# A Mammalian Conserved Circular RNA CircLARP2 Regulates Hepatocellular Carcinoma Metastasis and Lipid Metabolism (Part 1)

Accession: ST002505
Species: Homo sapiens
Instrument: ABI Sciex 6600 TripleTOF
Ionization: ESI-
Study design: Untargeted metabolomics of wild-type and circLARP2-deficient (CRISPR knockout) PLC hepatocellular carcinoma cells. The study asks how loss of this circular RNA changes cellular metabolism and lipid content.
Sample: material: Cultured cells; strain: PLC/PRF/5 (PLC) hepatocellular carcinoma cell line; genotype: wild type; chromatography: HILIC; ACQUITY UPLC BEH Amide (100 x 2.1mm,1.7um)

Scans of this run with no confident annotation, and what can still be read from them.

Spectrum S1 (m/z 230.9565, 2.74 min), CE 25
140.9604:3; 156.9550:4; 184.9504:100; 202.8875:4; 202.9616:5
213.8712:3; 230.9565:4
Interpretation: Reads as inorganic or metal-containing ion. (p = 0.80)

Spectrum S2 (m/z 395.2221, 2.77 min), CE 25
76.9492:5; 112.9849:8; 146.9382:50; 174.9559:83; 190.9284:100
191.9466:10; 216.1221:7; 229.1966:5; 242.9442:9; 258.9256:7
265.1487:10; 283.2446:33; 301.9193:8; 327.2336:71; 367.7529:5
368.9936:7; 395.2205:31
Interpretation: Composition C23H32NaO4-; not identified further. Another ion of the same compound would help confirm this. Some main peaks are unassigned, so the spectrum may be mixed.

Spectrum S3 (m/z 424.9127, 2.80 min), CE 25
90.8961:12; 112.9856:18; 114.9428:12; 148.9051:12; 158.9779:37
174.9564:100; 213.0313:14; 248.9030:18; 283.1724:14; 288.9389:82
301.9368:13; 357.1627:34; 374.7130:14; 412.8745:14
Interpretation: Reads as inorganic or metal-containing ion. (p = 0.80)
